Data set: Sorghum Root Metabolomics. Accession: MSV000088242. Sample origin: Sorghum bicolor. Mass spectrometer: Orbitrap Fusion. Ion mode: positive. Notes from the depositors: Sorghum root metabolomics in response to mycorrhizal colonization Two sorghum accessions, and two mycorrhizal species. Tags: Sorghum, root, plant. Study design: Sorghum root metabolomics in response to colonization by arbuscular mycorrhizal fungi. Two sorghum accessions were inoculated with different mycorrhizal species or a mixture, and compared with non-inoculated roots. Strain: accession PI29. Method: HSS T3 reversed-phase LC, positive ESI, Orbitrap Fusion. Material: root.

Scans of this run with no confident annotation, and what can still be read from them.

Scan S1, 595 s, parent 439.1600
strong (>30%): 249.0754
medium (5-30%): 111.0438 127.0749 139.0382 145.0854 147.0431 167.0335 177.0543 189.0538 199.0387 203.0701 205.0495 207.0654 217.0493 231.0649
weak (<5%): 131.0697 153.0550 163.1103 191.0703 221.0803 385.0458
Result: Assigned ions: 249.0754 C13H13O5+, 203.0701 C12H11O3+, 145.0854 C7H13O3+. Ion C21H27O10+, likely [M+H]+ of C21H26O10; structure open.

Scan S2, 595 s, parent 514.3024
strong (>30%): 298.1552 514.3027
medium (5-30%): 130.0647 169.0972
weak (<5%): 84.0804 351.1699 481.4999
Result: Fragment formulas: 351.1699 C21H23N2O3+, 169.0972 C8H13N2O2+, 130.0647 C9H8N+. Ion C27H40N5O5+, likely [M+H]+ of C27H39N5O5; structure open.
Ranked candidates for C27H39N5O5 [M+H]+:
- CCCNC(=O)C(Cc1c[nH]c2ccccc12)NC(=O)C1CCN(C(=O)CNC(=O)OC(C)(C)C)CC1 0.46
- not listed 0.54

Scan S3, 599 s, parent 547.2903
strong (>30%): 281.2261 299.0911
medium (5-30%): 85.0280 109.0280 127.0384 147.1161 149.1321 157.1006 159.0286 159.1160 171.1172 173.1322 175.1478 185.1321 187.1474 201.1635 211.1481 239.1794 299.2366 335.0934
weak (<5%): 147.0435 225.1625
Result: Main product ions: 299.0911 C17H15O5+, 281.2261 C21H29+, 127.0384 C6H7O3+. Ion formula probably C30H43O9+.

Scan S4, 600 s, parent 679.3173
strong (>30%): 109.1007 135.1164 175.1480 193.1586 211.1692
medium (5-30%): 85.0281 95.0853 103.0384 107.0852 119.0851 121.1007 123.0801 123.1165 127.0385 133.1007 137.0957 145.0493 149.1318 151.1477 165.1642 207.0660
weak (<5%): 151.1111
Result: Ion C31H51O16+, likely [M+H]+ of C31H50O16; structure open.

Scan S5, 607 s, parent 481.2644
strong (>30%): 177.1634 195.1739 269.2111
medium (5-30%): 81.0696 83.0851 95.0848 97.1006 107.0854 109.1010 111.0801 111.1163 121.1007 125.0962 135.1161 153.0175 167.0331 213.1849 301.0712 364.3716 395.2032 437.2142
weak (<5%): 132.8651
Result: Ion C22H41O11+, likely [M+H]+ of C22H40O11; structure open. Likely class: Fatty Acyls.

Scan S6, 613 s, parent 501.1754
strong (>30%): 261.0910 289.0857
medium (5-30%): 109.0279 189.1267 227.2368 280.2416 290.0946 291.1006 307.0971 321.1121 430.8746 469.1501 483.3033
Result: Main product ions: 291.1006 C19H15O3+, 289.0857 C19H13O3+, 261.0910 C18H13O2+, 109.0279 C6H5O2+. Ion C26H29O10+, likely [M+H]+ of C26H28O10; structure open.

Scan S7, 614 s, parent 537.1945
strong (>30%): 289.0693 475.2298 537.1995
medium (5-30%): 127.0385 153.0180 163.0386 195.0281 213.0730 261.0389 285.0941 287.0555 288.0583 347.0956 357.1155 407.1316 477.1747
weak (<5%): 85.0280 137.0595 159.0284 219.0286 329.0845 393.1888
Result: Low-mass fragments fit 159.0284 C6H7O5+, 137.0595 C8H9O2+, 127.0385 C6H7O3+, 85.0280 C4H5O2+.

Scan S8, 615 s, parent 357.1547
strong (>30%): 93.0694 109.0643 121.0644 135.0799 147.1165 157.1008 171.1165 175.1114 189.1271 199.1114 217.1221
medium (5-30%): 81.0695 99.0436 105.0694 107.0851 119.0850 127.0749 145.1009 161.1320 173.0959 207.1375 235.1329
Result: Fragments: 217.1221 C14H17O2+, 147.1165 C11H15+. Ion C17H25O8+, likely [M+H]+ of C17H24O8; structure open.
